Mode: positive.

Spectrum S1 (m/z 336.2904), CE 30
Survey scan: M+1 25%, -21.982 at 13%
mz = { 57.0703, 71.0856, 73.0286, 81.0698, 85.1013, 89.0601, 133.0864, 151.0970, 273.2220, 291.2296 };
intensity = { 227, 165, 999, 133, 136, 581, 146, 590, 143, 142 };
Tentative composition C21H38NO2+. Confidence 0.75. Elutes at 60 s.
Peak assignments: 57.0703 = C4H9+; 71.0856 = C5H11+; 73.0286 = C3H5O2+; 81.0698 = C6H9+; 85.1013 = C6H13+; 273.2220 = C19H29O+ (C2H9NO lost)

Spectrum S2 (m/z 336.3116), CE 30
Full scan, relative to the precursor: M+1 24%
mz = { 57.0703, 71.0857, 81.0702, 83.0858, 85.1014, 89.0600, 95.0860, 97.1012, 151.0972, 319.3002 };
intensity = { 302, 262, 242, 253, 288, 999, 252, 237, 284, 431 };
[M+NH4]+ of C18H38O4; probably Triethylene Glycol Monododecyl Ether, CCCCCCCCCCCCOCCOCCOCCO or a near isomer. Class: Organooxygen compounds. Confidence 0.74. Elutes at 64 s.
Peak assignments: 57.0703 = C4H9+; 71.0857 = C5H11+; 81.0702 = C6H9+; 83.0858 = C6H11+; 85.1014 = C6H13+; 95.0860 = C7H11+; 97.1012 = C7H13+; 151.0972 = C6H15O4+
Chance of each structure for C18H38O4 [M+NH4]+: Triethylene Glycol Monododecyl Ether, CCCCCCCCCCCCOCCOCCOCCO 74%; 2-[2-[2-(10-methylundecoxy)ethoxy]ethoxy]ethanol, CC(C)CCCCCCCCCOCCOCCOCCO 3%; not listed 23%

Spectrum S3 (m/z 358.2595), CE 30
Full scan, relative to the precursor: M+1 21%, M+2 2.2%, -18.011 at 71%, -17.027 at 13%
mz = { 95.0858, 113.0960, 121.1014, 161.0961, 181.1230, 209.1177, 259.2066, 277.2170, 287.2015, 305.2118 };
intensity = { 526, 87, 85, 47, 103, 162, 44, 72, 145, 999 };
Tentative composition C19H36NO5+. Confidence 0.80. Elutes at 68 s.
Peak assignments: 95.0858 = C7H11+; 113.0960 = C7H13O+; 121.1014 = C9H13+; 161.0961 = C11H13O+; 181.1230 = C11H17O2+; 259.2066 = C18H27O+ (CH9NO4 lost); 277.2170 = C18H29O2+ (CH7NO3 lost); 287.2015 = C19H27O2+ (H9NO3 lost); 305.2118 = C19H29O3+ (2 H2O + NH3 lost)

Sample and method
Organism or sample type: Homo sapiens
Mass spectrometer: Thermo Q Exactive Plus Orbitrap
Study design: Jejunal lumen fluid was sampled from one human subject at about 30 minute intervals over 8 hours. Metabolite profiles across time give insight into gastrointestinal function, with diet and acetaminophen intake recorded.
Method: HILIC, positive mode
Material: jejunum lumen supernatant
Time: time point 6
Sample: factor: Time point 6
Study: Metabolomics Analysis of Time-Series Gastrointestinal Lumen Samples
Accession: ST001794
